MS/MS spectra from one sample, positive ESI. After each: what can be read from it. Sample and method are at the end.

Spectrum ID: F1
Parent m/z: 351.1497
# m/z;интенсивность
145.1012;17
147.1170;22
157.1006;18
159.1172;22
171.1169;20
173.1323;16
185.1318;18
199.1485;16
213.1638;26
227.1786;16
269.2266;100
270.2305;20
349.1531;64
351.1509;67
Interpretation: Low-mass fragments fit 171.1169 C13H15+, 159.1172 C12H15+, 157.1006 C12H13+, 147.1170 C11H15+, 145.1012 C11H13+. Formula: undetermined. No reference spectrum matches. Observed at 15.7 min.

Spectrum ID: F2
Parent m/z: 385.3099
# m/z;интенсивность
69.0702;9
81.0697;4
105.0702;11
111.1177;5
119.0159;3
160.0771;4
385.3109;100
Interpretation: Peaks explained: 105.0702 C8H9+, 69.0702 C5H9+. Tentative composition C26H41O2+. Estimated probability 0.50. Observed at 16.8 min.
Ranked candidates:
16% CCOC(=O)CCC(C)C1CCC2C3CCC4CC(O)CCC4(C)C3CC(O)C12C as [M+H-2H2O]+
3% Cc1cccc(CCCCCC2(C(=O)O)CC2)c1CCCCCCC1(C)CC1 as [M+H]+
3% Cc1cccc(CCCCCCC2(C)CC2)c1CCCCCC1(C(=O)O)CC1 as [M+H]+
78% none of these

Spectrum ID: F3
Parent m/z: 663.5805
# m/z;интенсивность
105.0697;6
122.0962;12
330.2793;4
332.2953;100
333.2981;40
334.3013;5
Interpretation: Likely formula C22H37NO ([2M+H]+, ion C44H75N2O2+). Another ion of the same compound would help confirm this. Estimated probability 0.82. Observed at 14.2 min.

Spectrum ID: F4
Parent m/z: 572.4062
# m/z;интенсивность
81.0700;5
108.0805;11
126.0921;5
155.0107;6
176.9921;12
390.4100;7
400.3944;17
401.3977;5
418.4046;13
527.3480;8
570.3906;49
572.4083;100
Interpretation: Precursor loses C2H7N to 527.3480. Low-mass fragments fit 126.0921 C7H12NO+, 108.0805 C7H10N+, 81.0700 C6H9+. Formula: undetermined. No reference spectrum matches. Observed at 16.1 min.

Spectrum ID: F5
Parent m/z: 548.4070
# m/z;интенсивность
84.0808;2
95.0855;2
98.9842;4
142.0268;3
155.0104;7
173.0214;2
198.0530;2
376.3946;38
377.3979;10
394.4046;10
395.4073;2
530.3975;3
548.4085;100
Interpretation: Assigned ions: 530.3975 C29H57NO5P+, 394.4046 C26H52NO+, 376.3946 C26H50N+, 155.0104 C3H8O5P+, 142.0268 C2H9NO4P+, 98.9842 H4O4P+. Likely the lipid LPE O-24:2 (C29H58NO6P, [M+H]+). Estimated probability 0.80. Observed at 16.5 min.

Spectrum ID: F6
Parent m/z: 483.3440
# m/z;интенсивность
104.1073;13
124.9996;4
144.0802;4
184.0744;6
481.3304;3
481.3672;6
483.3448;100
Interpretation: Low-mass fragments fit 144.0802 C10H10N+, 104.1073 C5H14NO+. Often a marker: 104.1073 (choline); isomers are possible. Formula: undetermined. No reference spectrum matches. Observed at 15.2 min.

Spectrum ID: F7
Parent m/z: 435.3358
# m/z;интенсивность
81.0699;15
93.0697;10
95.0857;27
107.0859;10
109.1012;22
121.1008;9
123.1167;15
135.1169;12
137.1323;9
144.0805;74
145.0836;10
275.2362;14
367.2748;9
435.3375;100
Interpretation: Precursor loses C5H8 to 367.2748. Fragments: 144.0805 C10H10N+, 95.0857 C7H11+. Tentative composition C29H43N2O+. Estimated probability 0.62. Observed at 15.3 min.
Ranked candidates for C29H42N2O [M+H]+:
7% COCC1CCC2C(CCC3C2CCC2(C)C(C(C)Nc4cccc(C#N)c4)CCC32)C1
4% COCC1CCC2C(CCC3C2CCC2(C)C(C(C)Nc4ccc(C#N)cc4)CCC32)C1
89% none of these

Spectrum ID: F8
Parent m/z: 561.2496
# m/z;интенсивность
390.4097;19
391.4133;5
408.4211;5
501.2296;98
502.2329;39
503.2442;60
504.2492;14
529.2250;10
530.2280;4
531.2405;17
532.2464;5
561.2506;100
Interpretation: Precursor loses CH2O to 531.2405, CH4O to 529.2250, C2H4O2 to 501.2296. Formula: undetermined. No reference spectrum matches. Observed at 16.5 min.

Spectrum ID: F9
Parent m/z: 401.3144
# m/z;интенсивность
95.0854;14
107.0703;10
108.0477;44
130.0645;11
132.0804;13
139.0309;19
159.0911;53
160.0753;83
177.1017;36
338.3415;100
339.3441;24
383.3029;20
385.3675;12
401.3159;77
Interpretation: Precursor loses H2O to 383.3029. Peaks explained: 160.0753 C10H10NO+, 159.0911 C10H11N2+. Likely formula C25H40N2O2 ([M+H]+, ion C25H41N2O2+). Class: Indoles and derivatives. Estimated probability 0.76. Observed at 14.4 min.
Ranked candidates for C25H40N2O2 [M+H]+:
12% N-[2-(5-hydroxy-1H-indol-3-yl)ethyl]pentadecanamide, CCCCCCCCCCCCCCC(=O)NCCc1c[nH]c2ccc(O)cc12 (in silico)
88% none of these

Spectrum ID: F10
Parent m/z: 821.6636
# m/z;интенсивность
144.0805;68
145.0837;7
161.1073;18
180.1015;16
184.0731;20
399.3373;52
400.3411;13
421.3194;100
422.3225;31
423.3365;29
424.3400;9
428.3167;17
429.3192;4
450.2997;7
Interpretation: Low-mass fragments fit 161.1073 C10H13N2+, 144.0805 C10H10N+. Formula: undetermined. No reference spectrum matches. Observed at 15.1 min.

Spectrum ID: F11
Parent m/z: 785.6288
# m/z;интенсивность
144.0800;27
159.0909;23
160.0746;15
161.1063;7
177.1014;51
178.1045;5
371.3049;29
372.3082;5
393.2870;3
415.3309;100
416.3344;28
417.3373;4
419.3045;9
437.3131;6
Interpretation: Low-mass fragments fit 161.1063 C10H13N2+, 159.0909 C10H11N2+, 144.0800 C10H10N+. Often a marker: 159.0909 (tryptophan immonium); isomers are possible. Formula: undetermined. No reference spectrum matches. Observed at 13.8 min.

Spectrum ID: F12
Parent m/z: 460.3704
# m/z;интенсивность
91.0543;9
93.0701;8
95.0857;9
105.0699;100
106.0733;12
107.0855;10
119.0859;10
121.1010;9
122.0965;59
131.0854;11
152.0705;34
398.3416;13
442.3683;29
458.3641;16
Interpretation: Low-mass fragments fit 131.0854 C10H11+, 122.0965 C8H12N+, 119.0859 C9H11+, 107.0855 C8H11+, 105.0699 C8H9+. Formula: undetermined. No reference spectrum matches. Observed at 16.1 min.

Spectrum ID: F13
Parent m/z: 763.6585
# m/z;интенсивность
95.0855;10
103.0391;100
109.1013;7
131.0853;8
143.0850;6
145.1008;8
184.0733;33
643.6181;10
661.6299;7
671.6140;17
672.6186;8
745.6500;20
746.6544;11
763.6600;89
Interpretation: Precursor loses H2O to 745.6500. Low-mass fragments fit 145.1008 C11H13+, 131.0853 C10H11+, 109.1013 C8H13+, 103.0391 C4H7O3+, 95.0855 C7H11+. Formula: undetermined. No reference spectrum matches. Observed at 15.7 min.

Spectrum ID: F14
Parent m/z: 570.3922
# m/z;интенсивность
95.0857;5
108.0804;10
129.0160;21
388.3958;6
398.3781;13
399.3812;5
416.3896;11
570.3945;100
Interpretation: Low-mass fragments fit 108.0804 C7H10N+, 95.0857 C7H11+. Formula: undetermined. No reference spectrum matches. Observed at 14.9 min.

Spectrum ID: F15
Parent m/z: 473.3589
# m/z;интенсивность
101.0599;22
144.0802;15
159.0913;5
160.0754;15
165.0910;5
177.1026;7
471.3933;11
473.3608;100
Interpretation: Low-mass fragments fit 159.0913 C10H11N2+, 144.0802 C10H10N+, 101.0599 C5H9O2+. Often a marker: 159.0913 (tryptophan immonium); isomers are possible. Formula candidates: C25H49N2O6+ (score 0.16, explains 86%). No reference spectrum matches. Observed at 16.2 min.

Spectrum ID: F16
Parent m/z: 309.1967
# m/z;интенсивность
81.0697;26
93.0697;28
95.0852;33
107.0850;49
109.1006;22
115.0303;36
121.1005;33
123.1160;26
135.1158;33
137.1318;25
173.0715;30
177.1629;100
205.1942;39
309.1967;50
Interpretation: Low-mass fragments fit 135.1158 C10H15+, 121.1005 C9H13+, 107.0850 C8H11+, 95.0852 C7H11+, 93.0697 C7H9+. Formula candidates: C19H30ClO+ (score 0.27, explains 100%); C20H25N2O+ (score 0.08, explains 94%). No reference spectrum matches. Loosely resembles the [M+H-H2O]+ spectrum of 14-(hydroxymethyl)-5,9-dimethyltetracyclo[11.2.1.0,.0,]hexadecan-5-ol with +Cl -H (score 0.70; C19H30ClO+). Observed at 13.9 min.

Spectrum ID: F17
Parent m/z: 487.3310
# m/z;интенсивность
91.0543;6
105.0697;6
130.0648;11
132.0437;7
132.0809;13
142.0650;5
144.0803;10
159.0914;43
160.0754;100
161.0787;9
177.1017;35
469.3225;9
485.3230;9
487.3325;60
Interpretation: Main product ions: 177.1017 C10H13N2O+, 160.0754 C10H10NO+, 159.0914 C10H11N2+. Tentatively the lipid FA 22:6 amide of serotonin (C32H42N2O2, [M+H]+). Estimated probability 0.60. Observed at 14.4 min.

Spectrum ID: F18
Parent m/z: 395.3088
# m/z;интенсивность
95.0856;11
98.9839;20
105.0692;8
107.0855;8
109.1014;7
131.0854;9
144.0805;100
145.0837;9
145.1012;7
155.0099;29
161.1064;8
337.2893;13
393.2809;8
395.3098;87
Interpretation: Low-mass fragments fit 161.1064 C10H13N2+, 144.0805 C10H10N+, 131.0854 C10H11+, 107.0855 C8H11+, 95.0856 C7H11+. Formula: undetermined. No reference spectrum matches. Observed at 14.2 min.

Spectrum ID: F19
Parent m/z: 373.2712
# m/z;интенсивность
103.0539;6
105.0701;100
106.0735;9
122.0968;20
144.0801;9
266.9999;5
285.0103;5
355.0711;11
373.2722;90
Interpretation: Low-mass fragments fit 144.0801 C10H10N+, 122.0968 C8H12N+, 105.0701 C8H9+, 103.0539 C8H7+. Formula: undetermined. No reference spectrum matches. Observed at 16.6 min.

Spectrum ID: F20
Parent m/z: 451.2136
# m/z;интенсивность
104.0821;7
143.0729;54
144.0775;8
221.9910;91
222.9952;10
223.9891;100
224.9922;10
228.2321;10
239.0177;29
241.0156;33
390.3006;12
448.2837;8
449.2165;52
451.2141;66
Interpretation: Low-mass fragments fit 104.0821 C3H10N3O+. Formula: undetermined. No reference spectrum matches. Observed at 14.6 min.

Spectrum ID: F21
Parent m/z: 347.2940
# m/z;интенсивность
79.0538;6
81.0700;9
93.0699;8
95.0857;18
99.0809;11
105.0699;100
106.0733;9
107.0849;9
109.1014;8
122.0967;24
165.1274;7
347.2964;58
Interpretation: Formula candidates: C23H39O2+ (score 0.84, explains 81%). Under C23H39O2+: fragments: 105.0699 C8H9+, 95.0857 C7H11+. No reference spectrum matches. Observed at 15.5 min.

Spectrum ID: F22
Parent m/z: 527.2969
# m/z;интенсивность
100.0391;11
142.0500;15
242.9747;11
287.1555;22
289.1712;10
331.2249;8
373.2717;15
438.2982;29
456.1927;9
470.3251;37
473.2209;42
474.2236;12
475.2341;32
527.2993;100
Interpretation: Low-mass fragments fit 142.0500 C6H8NO3+, 100.0391 C4H6NO2+. Formula: undetermined. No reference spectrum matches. Observed at 14.5 min.

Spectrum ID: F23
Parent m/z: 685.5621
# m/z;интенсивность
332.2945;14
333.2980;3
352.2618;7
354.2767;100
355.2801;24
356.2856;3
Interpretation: Tentative composition C44H74N2NaO2+. Another ion of the same compound would help confirm this. Estimated probability 0.63. Observed at 14.2 min.

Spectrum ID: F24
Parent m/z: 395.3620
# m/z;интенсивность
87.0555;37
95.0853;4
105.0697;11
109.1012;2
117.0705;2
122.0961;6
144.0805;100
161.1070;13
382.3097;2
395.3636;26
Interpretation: Low-mass fragments fit 161.1070 C10H13N2+, 144.0805 C10H10N+, 122.0961 C8H12N+, 105.0697 C8H9+, 87.0555 C3H7N2O+. Formula candidates: C24H47N2O2+ (score 0.82, explains 91%). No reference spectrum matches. Observed at 15.3 min.

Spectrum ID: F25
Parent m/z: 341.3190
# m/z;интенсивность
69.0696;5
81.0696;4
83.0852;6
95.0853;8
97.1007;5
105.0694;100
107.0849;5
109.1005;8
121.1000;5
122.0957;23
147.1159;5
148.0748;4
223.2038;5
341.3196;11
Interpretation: Formula candidates: C25H41+ (score 0.70, explains 73%). Under C25H41+: fragments: 109.1005 C8H13+, 107.0849 C8H11+, 105.0694 C8H9+, 97.1007 C7H13+, 95.0853 C7H11+, 83.0852 C6H11+. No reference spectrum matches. Observed at 14.1 min.

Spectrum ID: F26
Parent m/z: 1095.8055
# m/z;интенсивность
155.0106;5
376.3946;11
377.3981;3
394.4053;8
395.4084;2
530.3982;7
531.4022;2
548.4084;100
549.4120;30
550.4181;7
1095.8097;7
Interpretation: Peaks explained: 394.4053 C26H52NO+, 376.3946 C26H50N+, 155.0106 C3H8O5P+. Tentative composition C65H112N2O9P+. Much of the strong signal is not assigned to this ion. Observed at 16.1 min.

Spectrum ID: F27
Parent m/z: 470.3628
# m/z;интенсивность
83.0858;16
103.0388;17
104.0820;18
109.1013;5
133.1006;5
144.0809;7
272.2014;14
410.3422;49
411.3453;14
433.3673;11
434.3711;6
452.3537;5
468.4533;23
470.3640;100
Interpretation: Precursor loses H2O to 452.3537, C2H4O2 to 410.3422. Peaks explained: 410.3422 C28H44NO+, 272.2014 C18H26NO+, 144.0809 C10H10N+, 133.1006 C10H13+, 103.0388 C4H7O3+, 83.0858 C6H11+. Tentative composition C30H48NO3+. Estimated probability 0.56. Observed at 16.5 min.

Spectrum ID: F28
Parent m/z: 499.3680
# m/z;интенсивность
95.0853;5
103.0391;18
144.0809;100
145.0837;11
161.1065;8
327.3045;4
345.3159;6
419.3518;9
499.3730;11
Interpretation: Fragments: 161.1065 C10H13N2+, 144.0809 C10H10N+. Tentative composition C34H47N2O+. Estimated probability 0.50. Observed at 15.7 min.

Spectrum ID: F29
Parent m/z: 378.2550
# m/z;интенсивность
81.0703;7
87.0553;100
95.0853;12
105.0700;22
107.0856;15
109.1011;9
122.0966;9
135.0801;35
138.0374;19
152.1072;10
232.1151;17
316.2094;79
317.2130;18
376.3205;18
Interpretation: Low-mass fragments fit 152.1072 C9H14NO+, 107.0856 C8H11+, 105.0700 C8H9+, 95.0853 C7H11+, 87.0553 C3H7N2O+. Formula: undetermined. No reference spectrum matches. Observed at 14.7 min.

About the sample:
Source: Callyspongia (sponge)
This injection: material: frozen sponge tissue; setting: Solomon Islands; extract: dichloromethane-methanol (1:1); method: C18 reversed phase, positive ESI, Bruker ImpactII Qq-TOF
Data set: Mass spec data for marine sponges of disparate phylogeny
Keywords: Marine sponge, Natural products
